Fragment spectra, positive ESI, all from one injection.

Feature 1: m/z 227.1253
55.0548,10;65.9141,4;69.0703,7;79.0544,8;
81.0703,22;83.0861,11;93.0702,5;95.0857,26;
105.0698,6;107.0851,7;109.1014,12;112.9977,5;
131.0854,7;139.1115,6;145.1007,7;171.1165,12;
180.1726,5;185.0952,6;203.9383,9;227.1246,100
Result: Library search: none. Formula: undetermined. Small ions: 83.0861 C6H11+, 69.0703 C5H9+, 55.0548 C4H7+. Retention 3.5 min.

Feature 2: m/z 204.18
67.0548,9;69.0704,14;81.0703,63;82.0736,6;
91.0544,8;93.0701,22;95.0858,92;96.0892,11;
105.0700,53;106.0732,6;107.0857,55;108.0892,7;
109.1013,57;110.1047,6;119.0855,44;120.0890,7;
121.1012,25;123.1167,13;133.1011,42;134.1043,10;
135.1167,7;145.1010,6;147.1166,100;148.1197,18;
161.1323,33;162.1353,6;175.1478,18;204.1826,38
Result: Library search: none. Formula: undetermined. Retention 3.5 min.

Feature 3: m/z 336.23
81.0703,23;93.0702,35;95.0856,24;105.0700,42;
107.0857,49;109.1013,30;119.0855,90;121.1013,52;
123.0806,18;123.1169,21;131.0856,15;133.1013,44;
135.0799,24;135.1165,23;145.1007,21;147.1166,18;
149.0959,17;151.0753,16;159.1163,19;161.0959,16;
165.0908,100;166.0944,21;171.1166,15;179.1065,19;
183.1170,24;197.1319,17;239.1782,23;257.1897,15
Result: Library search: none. Formula: undetermined. Small ions: 171.1166 C13H15+, 131.0856 C10H11+, 119.0855 C9H11+, 109.1013 C8H13+, 107.0857 C8H11+, 105.0700 C8H9+, 95.0856 C7H11+, 93.0702 C7H9+, 81.0703 C6H9+. Retention 3.6 min.

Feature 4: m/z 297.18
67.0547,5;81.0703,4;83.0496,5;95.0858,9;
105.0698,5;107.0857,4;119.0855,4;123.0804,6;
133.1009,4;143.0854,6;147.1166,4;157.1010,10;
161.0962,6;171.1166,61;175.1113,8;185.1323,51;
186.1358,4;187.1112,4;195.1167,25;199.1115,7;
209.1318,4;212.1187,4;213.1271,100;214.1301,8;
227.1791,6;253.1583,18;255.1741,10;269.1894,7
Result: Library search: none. Formula: undetermined. Small ions: 105.0698 C8H9+, 95.0858 C7H11+. Retention 3.6 min.

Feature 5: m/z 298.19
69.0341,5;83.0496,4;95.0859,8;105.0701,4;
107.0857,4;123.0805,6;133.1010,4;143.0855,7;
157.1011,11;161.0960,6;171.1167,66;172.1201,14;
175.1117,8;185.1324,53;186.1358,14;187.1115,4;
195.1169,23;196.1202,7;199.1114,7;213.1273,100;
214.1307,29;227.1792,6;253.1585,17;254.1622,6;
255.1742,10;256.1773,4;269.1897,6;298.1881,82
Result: Ion formula C20H25O2+; adduct and structure open. What was isolated is the M+1 isotope of that ion. Retention 3.6 min.

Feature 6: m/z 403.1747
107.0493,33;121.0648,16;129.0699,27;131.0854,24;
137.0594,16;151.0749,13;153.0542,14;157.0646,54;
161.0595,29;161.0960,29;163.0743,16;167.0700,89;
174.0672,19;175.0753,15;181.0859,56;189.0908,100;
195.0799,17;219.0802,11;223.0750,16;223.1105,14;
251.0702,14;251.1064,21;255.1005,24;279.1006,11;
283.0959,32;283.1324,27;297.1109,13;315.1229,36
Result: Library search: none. Formula: undetermined. Small ions: 131.0854 C10H11+, 129.0699 C10H9+, 107.0493 C7H7O+. Retention 3.6 min.

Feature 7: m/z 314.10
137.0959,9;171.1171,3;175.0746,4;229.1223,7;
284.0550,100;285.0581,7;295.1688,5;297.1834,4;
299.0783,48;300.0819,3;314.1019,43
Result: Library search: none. Formula: undetermined. Retention 3.8 min.

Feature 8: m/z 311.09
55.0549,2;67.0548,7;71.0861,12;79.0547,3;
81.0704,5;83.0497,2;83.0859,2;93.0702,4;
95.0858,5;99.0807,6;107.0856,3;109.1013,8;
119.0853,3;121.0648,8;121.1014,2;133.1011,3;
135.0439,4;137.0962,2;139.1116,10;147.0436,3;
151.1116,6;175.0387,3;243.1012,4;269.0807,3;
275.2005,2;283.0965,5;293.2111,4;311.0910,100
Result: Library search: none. Formula: undetermined. Small ions: 119.0853 C9H11+, 109.1013 C8H13+, 107.0856 C8H11+, 99.0807 C6H11O+, 95.0858 C7H11+, 93.0702 C7H9+, 83.0859 C6H11+, 83.0497 C5H7O+, 81.0704 C6H9+, 79.0547 C6H7+, 71.0861 C5H11+, 67.0548 C5H7+, 55.0549 C4H7+. Retention 3.9 min.

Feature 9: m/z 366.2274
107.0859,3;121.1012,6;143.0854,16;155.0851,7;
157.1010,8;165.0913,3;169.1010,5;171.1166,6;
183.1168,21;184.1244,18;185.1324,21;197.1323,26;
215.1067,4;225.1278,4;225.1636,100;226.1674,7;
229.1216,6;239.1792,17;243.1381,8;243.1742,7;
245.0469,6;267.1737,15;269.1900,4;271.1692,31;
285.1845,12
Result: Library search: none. Formula: undetermined. Small ions: 171.1166 C13H15+, 157.1010 C12H13+, 155.0851 C12H11+, 143.0854 C11H11+. Retention 3.9 min.

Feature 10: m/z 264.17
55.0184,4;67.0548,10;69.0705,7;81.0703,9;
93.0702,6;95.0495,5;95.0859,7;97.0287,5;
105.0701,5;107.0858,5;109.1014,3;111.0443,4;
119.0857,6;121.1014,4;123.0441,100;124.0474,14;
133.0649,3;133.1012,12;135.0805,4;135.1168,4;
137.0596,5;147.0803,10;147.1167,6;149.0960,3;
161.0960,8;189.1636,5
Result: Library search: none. Formula: undetermined. Small ions: 119.0857 C9H11+, 105.0701 C8H9+, 97.0287 C5H5O2+, 95.0859 C7H11+, 95.0495 C6H7O+, 93.0702 C7H9+, 81.0703 C6H9+, 69.0705 C5H9+, 67.0548 C5H7+. Retention 3.9 min.

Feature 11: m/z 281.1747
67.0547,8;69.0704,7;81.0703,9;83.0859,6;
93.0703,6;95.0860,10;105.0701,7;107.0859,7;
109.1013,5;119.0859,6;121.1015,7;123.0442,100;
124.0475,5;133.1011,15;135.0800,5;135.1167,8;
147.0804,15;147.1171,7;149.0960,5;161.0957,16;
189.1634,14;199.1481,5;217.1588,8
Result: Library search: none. Formula: undetermined. Small ions: 119.0859 C9H11+, 109.1013 C8H13+, 107.0859 C8H11+, 105.0701 C8H9+, 95.0860 C7H11+, 93.0703 C7H9+, 83.0859 C6H11+, 81.0703 C6H9+, 69.0704 C5H9+, 67.0547 C5H7+. Retention 3.9 min.

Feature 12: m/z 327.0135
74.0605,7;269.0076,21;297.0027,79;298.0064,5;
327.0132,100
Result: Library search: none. Formula: undetermined. Small ions: 74.0605 C3H8NO+. Retention 3.9 min.

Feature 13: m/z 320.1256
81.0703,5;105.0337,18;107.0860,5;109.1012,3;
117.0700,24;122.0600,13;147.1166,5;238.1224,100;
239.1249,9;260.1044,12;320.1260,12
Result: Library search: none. Formula: undetermined. Small ions: 117.0700 C9H9+. Retention 4.0 min.

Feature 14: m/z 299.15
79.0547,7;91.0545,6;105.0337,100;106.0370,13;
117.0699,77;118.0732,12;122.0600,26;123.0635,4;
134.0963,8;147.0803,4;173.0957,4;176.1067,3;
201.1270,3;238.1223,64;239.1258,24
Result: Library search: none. Formula: undetermined. Small ions: 134.0963 C9H12N+, 117.0699 C9H9+, 91.0545 C7H7+, 79.0547 C6H7+. Retention 4.0 min.

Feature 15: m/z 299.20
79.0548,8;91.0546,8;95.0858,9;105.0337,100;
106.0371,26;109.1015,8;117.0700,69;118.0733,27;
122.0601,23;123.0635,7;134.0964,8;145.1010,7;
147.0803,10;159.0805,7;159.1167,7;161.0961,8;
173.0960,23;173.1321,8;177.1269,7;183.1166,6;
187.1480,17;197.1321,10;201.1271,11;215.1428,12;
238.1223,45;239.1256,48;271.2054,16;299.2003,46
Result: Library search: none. Formula: undetermined. Small ions: 173.1321 C13H17+, 134.0964 C9H12N+, 117.0700 C9H9+, 109.1015 C8H13+, 95.0858 C7H11+, 91.0546 C7H7+, 79.0548 C6H7+. Retention 4.0 min.

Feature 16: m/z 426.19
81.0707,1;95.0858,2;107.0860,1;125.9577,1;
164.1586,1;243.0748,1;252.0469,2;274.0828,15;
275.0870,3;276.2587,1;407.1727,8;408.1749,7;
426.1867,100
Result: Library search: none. Formula: undetermined. Small ions: 107.0860 C8H11+, 95.0858 C7H11+, 81.0707 C6H9+. Retention 4.1 min.

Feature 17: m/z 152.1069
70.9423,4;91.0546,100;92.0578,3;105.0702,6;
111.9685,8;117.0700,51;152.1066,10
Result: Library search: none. Formula: undetermined. Small ions: 105.0702 C8H9+, 91.0546 C7H7+. Retention 4.1 min.

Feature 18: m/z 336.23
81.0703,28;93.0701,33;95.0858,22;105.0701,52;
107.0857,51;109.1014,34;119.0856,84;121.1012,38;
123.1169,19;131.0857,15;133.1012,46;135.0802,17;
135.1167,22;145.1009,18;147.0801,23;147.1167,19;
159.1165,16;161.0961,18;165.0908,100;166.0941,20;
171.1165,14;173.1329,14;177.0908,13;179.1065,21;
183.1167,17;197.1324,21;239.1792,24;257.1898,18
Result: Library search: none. Formula: undetermined. Small ions: 173.1329 C13H17+, 171.1165 C13H15+, 131.0857 C10H11+, 119.0856 C9H11+, 109.1014 C8H13+, 107.0857 C8H11+, 105.0701 C8H9+, 95.0858 C7H11+, 93.0701 C7H9+, 81.0703 C6H9+. Retention 4.1 min.

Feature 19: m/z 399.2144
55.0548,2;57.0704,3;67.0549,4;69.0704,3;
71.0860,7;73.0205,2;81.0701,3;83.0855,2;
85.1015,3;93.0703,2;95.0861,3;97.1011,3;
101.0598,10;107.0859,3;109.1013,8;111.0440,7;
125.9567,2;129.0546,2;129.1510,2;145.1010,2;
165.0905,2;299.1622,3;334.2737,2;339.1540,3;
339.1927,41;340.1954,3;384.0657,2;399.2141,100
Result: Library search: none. Formula: undetermined. Small ions: 109.1013 C8H13+, 107.0859 C8H11+, 97.1011 C7H13+, 95.0861 C7H11+, 85.1015 C6H13+, 81.0701 C6H9+, 71.0860 C5H11+, 69.0704 C5H9+, 67.0549 C5H7+, 57.0704 C4H9+, 55.0548 C4H7+. Retention 4.1 min.

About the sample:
Organism: Euphorbiaceae
Acquired on: Q-Exactive Plus
Preparation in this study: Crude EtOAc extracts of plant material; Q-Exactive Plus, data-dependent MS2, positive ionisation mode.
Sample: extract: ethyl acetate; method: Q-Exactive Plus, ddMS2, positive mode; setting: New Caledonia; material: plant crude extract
Title: New Caledonian Euphorbiaceae part1
Repository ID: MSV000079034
